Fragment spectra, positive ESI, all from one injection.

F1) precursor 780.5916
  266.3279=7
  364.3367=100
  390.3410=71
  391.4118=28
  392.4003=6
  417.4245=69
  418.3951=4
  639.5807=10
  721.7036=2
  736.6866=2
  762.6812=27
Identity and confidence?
Tentative composition C45H83NO7P+. Elutes at 22.7 min.

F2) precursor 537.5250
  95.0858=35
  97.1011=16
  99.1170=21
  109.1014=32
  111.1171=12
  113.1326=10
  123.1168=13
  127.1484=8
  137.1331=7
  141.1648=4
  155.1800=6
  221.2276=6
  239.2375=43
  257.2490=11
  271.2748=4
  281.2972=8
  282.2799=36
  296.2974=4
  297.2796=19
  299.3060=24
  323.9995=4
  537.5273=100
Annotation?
Low-mass fragments fit 155.1800 C11H23+, 137.1331 C10H17+, 127.1484 C9H19+, 123.1168 C9H15+, 113.1326 C8H17+, 111.1171 C8H15+, 109.1014 C8H13+, 99.1170 C7H15+, 97.1011 C7H13+, 95.0858 C7H11+. Formula: undetermined. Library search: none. Elutes at 22.7 min.

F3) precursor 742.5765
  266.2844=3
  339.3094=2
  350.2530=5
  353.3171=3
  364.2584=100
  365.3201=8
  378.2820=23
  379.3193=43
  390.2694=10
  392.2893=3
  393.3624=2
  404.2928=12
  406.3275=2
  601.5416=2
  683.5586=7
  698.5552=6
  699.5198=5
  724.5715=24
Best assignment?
Tentative composition C42H81NO7P+. A better scan would help confirm this. Elutes at 22.8 min.

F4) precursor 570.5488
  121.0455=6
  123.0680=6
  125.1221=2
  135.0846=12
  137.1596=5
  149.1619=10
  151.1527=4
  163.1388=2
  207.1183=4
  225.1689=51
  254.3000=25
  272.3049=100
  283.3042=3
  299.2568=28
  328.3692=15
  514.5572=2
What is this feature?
Tentative composition C35H72NO4+. A better scan would help confirm this. Much of the strong signal is not assigned to this ion. Elutes at 22.8 min.

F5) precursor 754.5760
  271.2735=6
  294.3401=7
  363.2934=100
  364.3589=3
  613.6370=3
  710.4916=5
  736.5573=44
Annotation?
Tentative composition C43H81NO7P+. Likely class: Glycerophospholipids. Confidence 0.82. Elutes at 22.9 min.
Assigned peaks: m/z 363.2934 C26H37N+•

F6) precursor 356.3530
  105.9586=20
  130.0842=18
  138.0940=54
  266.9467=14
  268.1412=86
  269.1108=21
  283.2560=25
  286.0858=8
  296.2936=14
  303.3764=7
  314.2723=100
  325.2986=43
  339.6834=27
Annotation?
The ion is C22H46NO2+. Much of the strong signal is not assigned to this ion. Elutes at 22.9 min.

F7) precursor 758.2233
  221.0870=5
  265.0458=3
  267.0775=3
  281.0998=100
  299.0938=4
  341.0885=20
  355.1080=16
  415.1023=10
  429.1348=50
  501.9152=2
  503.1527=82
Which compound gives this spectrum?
Reads as siloxane background ion. A better scan would help confirm this. Confidence 0.93. Elutes at 22.9 min.

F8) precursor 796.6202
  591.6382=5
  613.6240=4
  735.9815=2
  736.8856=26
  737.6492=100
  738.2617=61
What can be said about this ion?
Tentative composition C44H88NNaO7P+. A better scan would help confirm this. Elutes at 23.0 min.

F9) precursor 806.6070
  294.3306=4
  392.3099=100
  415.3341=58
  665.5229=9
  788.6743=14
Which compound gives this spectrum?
The ion is C47H85NO7P+. Likely class: Glycerophospholipids. A better scan would help confirm this. Confidence 0.97. Elutes at 23.0 min.
Assigned peaks: m/z 415.3341 C24H48O3P+

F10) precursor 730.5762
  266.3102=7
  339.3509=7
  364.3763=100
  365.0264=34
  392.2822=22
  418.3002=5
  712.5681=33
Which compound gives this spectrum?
Tentative composition C41H81NO7P+. Much of the strong signal is not assigned to this ion. Elutes at 23.0 min.

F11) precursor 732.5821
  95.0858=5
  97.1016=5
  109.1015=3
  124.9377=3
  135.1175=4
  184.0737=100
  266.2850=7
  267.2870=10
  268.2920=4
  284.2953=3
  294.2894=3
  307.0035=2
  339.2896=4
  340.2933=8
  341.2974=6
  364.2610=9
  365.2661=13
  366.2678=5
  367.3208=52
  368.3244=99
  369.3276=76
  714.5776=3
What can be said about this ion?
Tentative composition C41H81NO7P+. What was isolated is the M+2 isotope of that ion. Elutes at 23.1 min.

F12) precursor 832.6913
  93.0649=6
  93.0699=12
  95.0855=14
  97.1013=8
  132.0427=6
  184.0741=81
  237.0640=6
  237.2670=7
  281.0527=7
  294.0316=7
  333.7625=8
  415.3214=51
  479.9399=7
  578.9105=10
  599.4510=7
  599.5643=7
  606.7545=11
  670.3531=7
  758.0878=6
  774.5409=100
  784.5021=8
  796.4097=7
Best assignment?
Low-mass fragments fit 97.1013 C7H13+, 95.0855 C7H11+, 93.0699 C7H9+. Formula: undetermined. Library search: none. Elutes at 23.1 min.

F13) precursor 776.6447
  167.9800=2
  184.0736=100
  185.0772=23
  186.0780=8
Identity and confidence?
Probably PC O-36:1, C44H88NO7P, as [M+H]+. What was isolated is the M+2 isotope of that ion. Confidence 0.78. Elutes at 23.2 min.

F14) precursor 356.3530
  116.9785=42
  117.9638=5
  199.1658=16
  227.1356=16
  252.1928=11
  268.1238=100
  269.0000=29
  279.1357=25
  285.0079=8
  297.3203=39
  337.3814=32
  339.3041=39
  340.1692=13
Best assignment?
The ion is C22H46NO2+. Much of the strong signal is not assigned to this ion. Elutes at 23.2 min.

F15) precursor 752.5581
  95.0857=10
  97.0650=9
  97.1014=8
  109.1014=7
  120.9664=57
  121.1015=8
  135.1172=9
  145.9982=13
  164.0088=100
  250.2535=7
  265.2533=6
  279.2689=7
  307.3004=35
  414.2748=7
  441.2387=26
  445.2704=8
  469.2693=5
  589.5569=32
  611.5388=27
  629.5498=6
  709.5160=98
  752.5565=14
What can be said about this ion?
Ion C41H80NNaO7P+, likely [M+Na]+ of C41H80NO7P; structure open. A better scan would help confirm this. Confidence 0.75. Elutes at 23.2 min.
Assigned peaks: m/z 95.0857 C7H11+ | m/z 97.0650 C6H9O+ | m/z 97.1014 C7H13+ | m/z 109.1014 C8H13+ | m/z 121.1015 C9H13+ | m/z 135.1172 C10H15+ | m/z 145.9982 C2H6NNaO3P+ | m/z 164.0088 C2H8NNaO4P+ | m/z 250.2535 C17H32N+ | m/z 265.2533 C18H33O+ | m/z 279.2689 C19H35O+ | m/z 307.3004 C21H39O+ | m/z 414.2748 C20H42NNaO4P+ | m/z 441.2387 C21H39NaO6P+ | m/z 445.2704 C21H43NaO6P+ | m/z 469.2693 C23H43NaO6P+ | m/z 589.5569 C39H73O3+ | m/z 611.5388 C39H72NaO3+ | m/z 629.5498 C39H74NaO4+ | m/z 709.5160 C39H75NaO7P+ | m/z 752.5565 C41H80NNaO7P+ precursor

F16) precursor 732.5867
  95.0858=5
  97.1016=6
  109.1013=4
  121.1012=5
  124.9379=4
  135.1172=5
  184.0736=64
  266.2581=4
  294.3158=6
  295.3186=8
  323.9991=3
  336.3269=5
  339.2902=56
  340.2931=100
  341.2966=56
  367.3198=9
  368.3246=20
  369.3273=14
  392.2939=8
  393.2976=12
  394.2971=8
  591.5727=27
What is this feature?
Low-mass fragments fit 97.1016 C7H13+, 95.0858 C7H11+. Formula: undetermined. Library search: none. Elutes at 23.2 min.

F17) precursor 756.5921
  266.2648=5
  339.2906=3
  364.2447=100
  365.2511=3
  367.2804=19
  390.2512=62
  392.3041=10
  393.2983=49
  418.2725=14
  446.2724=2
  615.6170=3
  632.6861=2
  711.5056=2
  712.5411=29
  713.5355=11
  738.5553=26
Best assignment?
Tentative composition C43H83NO7P+. Elutes at 23.3 min.

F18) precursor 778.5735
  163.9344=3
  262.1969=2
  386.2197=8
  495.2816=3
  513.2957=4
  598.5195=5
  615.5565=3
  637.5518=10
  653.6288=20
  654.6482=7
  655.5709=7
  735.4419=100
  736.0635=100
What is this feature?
Tentative composition C43H82NNaO7P+. A better scan would help confirm this. Much of the strong signal is not assigned to this ion. Elutes at 23.3 min.

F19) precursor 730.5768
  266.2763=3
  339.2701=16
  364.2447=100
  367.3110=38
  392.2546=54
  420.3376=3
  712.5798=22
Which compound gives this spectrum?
Tentative composition C41H81NO7P+. A better scan would help confirm this. Elutes at 23.3 min.

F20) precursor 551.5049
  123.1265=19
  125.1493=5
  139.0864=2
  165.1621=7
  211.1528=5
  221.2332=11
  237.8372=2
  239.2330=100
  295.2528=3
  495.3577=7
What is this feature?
The ion is C35H67O4+. A better scan would help confirm this. Much of the strong signal is not assigned to this ion. Elutes at 23.4 min.

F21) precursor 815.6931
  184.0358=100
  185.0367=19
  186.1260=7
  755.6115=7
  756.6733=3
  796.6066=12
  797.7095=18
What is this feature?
Tentative composition C47H94N2O6P+. What was isolated is the M+2 isotope of that ion. Elutes at 23.4 min.

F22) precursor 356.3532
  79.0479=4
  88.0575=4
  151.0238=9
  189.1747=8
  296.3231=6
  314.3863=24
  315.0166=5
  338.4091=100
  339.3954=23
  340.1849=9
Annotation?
Tentative composition C22H46NO2+. Much of the strong signal is not assigned to this ion. Elutes at 23.4 min.

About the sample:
Source: Homo sapiens
Acquired on: LTQ Orbitrap Velos
Time: 48 h
Material: cells
Strain: HEK293T
Treatment: viral protein NSP10 plasmid
Project: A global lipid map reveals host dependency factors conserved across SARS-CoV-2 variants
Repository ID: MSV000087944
